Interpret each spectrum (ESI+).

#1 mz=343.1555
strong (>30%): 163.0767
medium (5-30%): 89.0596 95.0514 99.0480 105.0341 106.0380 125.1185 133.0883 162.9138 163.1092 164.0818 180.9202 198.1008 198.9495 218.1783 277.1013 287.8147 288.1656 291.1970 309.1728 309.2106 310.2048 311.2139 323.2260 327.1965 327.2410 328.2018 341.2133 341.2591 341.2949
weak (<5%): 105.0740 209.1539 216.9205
Ion formula C20H23O5+; adduct and structure open. Elutes at 568 s.

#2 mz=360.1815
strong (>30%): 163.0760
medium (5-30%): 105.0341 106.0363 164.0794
Best ion formula, uncertain: C20H26NO5+. This scan alone may not settle the call. Elutes at 570 s.
Annotated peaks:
m/z 105.0341 C7H5O+
m/z 163.0760 C10H11O2+

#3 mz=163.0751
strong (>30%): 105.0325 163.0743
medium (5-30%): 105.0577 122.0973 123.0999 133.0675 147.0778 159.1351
Best ion formula, uncertain: C10H11O2+. Elutes at 578 s.

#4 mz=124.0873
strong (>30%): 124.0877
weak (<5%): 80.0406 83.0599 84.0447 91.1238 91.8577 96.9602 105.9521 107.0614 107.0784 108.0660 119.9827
Best ion formula, uncertain: C6H10N3+. Elutes at 579 s.

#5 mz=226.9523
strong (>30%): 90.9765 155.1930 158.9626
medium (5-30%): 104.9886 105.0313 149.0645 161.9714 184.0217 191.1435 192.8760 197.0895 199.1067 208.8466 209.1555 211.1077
Reads as inorganic or metal-containing ion. This scan alone may not settle the call. Elutes at 588 s.

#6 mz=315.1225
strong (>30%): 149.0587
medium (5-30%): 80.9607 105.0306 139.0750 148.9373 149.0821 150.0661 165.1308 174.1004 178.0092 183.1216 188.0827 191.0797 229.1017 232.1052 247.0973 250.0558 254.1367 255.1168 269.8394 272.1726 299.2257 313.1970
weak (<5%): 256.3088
[M+H]+ of C18H18O5; best candidate, uncertain: Diethylene glycol dibenzoate, O=C(OCCOCCOC(=O)c1ccccc1)c1ccccc1. Elutes at 591 s.
Candidates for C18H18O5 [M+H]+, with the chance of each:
54% Diethylene glycol dibenzoate, O=C(OCCOCCOC(=O)c1ccccc1)c1ccccc1
46% something else
Annotated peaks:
m/z 139.0750 C8H11O2+
m/z 149.0587 C9H9O2+
m/z 188.0827 C12H12O2+•
m/z 247.0973 C14H15O4+

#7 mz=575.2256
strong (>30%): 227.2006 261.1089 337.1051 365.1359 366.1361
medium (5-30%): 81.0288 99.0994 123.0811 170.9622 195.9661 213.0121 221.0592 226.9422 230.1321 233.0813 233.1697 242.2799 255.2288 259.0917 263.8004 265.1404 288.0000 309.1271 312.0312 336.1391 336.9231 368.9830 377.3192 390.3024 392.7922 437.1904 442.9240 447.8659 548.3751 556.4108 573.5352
Best ion formula, uncertain: C31H36NaO9+. Elutes at 593 s.
Annotated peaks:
m/z 123.0811 C8H11O+
m/z 221.0592 C15H9O2+
m/z 227.2006 C14H27O2+
m/z 233.0813 C13H13O4+
m/z 261.1089 C13H18NaO4+
m/z 265.1404 C13H22NaO4+
m/z 309.1271 C23H17O+
m/z 365.1359 C20H22NaO5+

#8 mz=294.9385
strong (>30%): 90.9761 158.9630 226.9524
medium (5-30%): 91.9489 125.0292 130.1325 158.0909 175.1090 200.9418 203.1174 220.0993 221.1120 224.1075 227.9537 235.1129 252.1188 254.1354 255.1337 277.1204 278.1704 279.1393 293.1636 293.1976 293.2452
Reads as inorganic or metal-containing ion. Elutes at 597 s.

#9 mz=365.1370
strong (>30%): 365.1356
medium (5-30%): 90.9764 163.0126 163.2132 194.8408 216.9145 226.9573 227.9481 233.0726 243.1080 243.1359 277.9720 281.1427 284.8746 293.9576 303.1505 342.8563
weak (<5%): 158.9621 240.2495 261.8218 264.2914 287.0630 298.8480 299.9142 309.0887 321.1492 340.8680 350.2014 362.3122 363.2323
Ion formula C20H22NaO5+; adduct and structure open. This ion alone may not settle the call. Elutes at 598 s.

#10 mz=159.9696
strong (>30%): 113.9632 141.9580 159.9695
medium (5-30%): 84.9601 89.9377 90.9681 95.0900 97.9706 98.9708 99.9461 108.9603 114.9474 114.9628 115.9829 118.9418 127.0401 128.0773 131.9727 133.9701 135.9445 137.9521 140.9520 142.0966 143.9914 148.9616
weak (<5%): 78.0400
Best ion formula, uncertain: C4H2NO4S+. This spectrum alone may not be enough to confirm it. Elutes at 601 s.

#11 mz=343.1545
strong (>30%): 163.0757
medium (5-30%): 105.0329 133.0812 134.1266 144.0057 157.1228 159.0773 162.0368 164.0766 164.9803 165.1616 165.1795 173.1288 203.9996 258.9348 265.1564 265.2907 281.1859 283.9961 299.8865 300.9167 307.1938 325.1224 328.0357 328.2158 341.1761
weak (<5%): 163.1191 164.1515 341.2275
Likely Di(propylene glycol) dibenzoate, CC(COCC(C)OC(=O)c1ccccc1)OC(=O)c1ccccc1 or a close isomer (C20H22O5, [M+H]+). Elutes at 601 s.
Candidates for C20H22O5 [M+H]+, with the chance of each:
43% Di(propylene glycol) dibenzoate, CC(COCC(C)OC(=O)c1ccccc1)OC(=O)c1ccccc1
5% 3-(3-benzoyloxypropoxy)propyl benzoate, O=C(OCCCOCCCOC(=O)c1ccccc1)c1ccccc1
5% 2-(2-benzoyloxypropoxy)propyl benzoate, CC(COC(=O)c1ccccc1)OCC(C)OC(=O)c1ccccc1
47% something else
Annotated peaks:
m/z 105.0329 C7H5O+
m/z 144.0057 C5H4O5+•
m/z 157.1228 C9H17O2+
m/z 163.0757 C10H11O2+

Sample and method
Sample origin: Homo sapiens
MS platform: maXis
Preparation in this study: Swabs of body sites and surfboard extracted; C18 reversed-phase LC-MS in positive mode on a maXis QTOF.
Sample metadata: material: surfboard surface swab; method: C18 reversed phase, positive mode, maXis
Title: Surferbiome Ireland
